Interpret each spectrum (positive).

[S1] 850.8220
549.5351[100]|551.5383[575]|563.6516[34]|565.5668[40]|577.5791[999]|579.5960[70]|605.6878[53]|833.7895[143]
Tentative composition C54H108NO5+. This scan alone may not settle the call. Estimated probability 0.82. RT = 72.6 min.
Fragment ions: 551.5383 = C36H71O3+

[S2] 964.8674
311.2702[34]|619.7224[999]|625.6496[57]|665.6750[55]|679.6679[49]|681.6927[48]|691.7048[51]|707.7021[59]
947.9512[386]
Tentative composition C63H114NO5+. This scan alone may not settle the call. RT = 72.7 min

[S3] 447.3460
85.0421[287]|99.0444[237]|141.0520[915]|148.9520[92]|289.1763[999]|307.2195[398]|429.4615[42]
Tentative composition C28H47O4+. Much of the strong signal is not assigned to this ion. RT = 72.7 min

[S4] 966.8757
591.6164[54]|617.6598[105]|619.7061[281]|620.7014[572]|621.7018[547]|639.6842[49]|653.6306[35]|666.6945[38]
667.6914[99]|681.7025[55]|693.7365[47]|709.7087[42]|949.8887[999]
Tentative composition C63H114NO5+. The selected precursor is its M+2 isotope peak. RT = 72.7 min

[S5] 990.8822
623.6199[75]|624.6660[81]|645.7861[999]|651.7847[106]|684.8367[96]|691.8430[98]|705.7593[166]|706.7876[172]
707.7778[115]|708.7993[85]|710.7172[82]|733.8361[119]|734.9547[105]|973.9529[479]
Tentative composition C65H116NO5+. This scan alone may not settle the call. RT = 72.8 min

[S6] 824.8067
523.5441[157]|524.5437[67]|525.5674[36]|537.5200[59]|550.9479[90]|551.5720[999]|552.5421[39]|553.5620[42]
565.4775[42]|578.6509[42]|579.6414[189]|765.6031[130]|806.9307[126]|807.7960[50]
Tentative composition C52H106NO5+. This scan alone may not settle the call. RT = 72.8 min

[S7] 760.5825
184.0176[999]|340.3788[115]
The ion is C42H83NO8P+. This scan alone may not settle the call. RT = 72.8 min

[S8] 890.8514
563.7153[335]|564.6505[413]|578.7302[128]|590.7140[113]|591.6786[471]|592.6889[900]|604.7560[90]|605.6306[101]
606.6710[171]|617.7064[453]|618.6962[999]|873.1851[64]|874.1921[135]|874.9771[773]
Tentative composition C57H112NO5+. This scan alone may not settle the call. RT = 72.8 min

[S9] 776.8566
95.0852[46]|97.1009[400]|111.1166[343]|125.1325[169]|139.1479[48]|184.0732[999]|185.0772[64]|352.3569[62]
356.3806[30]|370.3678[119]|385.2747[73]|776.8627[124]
Fragments with one fitting formula: 125.1325 C9H17+, 111.1166 C8H15+, 97.1009 C7H13+. RT = 72.8 min

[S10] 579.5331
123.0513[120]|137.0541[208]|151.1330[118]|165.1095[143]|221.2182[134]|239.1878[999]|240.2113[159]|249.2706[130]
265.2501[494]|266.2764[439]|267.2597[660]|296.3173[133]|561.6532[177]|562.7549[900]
The ion is C37H71O4+. This scan alone may not settle the call. RT = 72.9 min

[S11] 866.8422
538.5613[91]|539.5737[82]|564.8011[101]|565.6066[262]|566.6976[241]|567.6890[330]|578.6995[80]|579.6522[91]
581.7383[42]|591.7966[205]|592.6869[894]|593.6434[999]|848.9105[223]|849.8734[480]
Tentative composition C55H110NO5+. The selected precursor is its M+2 isotope peak. RT = 72.9 min

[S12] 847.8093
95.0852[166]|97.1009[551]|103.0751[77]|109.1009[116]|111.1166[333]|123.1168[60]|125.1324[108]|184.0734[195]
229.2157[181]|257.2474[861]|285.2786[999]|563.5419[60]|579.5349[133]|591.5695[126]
Tentative composition C55H107O5+. RT = 72.9 min.
Fragment ions: 95.0852 = C7H11+; 97.1009 = C7H13+; 103.0751 = C5H11O2+; 109.1009 = C8H13+; 111.1166 = C8H15+; 123.1168 = C9H15+; 125.1324 = C9H17+; 184.0734 = C9H12O4+•; 229.2157 = C14H29O2+; 257.2474 = C16H33O2+; 285.2786 = C18H37O2+; 579.5349 = C37H71O4+; 591.5695 = C39H75O3+

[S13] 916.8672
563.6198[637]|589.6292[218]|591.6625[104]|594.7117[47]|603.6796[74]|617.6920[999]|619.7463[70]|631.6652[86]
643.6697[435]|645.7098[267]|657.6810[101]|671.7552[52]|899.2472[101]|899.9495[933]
Tentative composition C59H114NO5+. RT = 73.0 min

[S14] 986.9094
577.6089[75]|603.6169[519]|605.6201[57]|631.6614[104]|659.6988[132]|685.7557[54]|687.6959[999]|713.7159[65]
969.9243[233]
Tentative composition C63H120NO6+. RT = 73.0 min

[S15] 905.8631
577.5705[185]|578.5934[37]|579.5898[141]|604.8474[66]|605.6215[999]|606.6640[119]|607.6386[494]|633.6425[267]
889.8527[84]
Tentative composition C57H113N2O5+. This scan alone may not settle the call. Estimated probability 0.73. RT = 73.0 min.
Fragment ions: 605.6215 = C41H81O2+; 607.6386 = C41H83O2+

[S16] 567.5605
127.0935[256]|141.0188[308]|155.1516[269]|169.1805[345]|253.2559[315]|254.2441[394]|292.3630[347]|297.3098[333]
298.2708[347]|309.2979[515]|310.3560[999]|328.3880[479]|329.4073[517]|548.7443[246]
Tentative composition C39H71N2+. This scan alone may not settle the call. Much of the strong signal is not assigned to this ion. RT = 73.0 min

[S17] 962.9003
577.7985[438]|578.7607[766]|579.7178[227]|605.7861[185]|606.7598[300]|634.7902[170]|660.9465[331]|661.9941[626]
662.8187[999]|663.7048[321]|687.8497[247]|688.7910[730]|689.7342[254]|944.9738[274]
Tentative composition C61H118NO6+. The selected precursor is its M+2 isotope peak. RT = 73.0 min

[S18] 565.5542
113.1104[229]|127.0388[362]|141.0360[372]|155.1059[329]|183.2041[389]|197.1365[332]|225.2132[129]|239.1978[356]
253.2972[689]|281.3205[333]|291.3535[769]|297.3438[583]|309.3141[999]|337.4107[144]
Tentative composition C37H73O3+. RT = 73.1 min

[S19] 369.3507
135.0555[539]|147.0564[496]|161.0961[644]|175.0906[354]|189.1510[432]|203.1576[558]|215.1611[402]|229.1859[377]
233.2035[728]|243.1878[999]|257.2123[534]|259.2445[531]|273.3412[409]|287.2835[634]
The ion is C27H45+. This scan alone may not settle the call. Much of the strong signal is not assigned to this ion. RT = 73.1 min

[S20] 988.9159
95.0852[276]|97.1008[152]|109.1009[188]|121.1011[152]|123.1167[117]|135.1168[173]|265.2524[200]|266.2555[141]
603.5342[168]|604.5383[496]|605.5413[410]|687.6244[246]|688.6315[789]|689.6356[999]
Tentative composition C63H120NO6+. The selected precursor is its M+2 isotope peak. RT = 73.1 min

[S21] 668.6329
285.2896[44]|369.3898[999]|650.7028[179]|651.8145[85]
Tentative composition C45H82NO2+. This scan alone may not settle the call. Much of the strong signal is not assigned to this ion. RT = 73.1 min

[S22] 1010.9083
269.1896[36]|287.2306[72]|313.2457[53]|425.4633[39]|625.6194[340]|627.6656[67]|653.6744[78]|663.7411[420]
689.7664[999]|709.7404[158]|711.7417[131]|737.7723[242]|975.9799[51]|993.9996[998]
The ion is C65H120NO6+. This scan alone may not settle the call. RT = 73.1 min

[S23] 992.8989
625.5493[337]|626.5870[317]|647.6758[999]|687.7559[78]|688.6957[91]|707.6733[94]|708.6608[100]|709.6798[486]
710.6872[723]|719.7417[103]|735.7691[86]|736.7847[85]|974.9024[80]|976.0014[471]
Tentative composition C65H118NO5+. This scan alone may not settle the call. RT = 73.2 min

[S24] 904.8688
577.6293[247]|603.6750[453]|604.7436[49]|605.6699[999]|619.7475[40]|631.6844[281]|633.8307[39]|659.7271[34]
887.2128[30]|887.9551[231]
Tentative composition C58H114NO5+. This scan alone may not settle the call. RT = 73.3 min

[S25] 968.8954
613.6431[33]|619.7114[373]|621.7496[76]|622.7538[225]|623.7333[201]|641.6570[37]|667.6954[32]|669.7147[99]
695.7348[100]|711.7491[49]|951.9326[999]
Tentative composition C63H118NO5+. This scan alone may not settle the call. Much of the strong signal is not assigned to this ion. RT = 73.3 min

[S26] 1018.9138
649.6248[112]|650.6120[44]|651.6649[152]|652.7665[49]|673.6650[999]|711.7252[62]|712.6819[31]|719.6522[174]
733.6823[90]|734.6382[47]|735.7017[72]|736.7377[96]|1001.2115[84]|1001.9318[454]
Tentative composition C67H120NO5+. RT = 73.3 min.
Fragment ions: 649.6248 = C46H81O+; 651.6649 = C43H87O3+; 673.6650 = C49H85+; 719.6522 = C46H87O5+; 733.6823 = C51H89O2+; 735.7017 = C51H91O2+

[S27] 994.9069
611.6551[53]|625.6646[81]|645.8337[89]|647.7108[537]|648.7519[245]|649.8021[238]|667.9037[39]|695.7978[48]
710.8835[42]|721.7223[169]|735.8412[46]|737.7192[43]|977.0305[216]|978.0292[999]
Tentative composition C65H118NO5+. The selected precursor is its M+2 isotope peak. RT = 73.3 min

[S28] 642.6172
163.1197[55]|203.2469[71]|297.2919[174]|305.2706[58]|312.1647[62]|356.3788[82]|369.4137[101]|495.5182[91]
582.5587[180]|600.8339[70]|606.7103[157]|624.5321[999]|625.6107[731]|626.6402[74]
Tentative composition C43H80NO2+. RT = 73.3 min

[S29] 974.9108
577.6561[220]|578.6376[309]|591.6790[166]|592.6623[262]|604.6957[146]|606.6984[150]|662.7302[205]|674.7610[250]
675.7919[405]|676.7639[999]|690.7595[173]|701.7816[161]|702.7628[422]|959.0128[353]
Tentative composition C62H120NO6+. RT = 73.4 min

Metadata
Sample origin: Homo sapiens
MS platform: LTQ Orbitrap Velos
Time: 0 hours
Treatment: mock infection
Method: lipidomics, positive mode
Material: Calu-3 2B4 cells
Title: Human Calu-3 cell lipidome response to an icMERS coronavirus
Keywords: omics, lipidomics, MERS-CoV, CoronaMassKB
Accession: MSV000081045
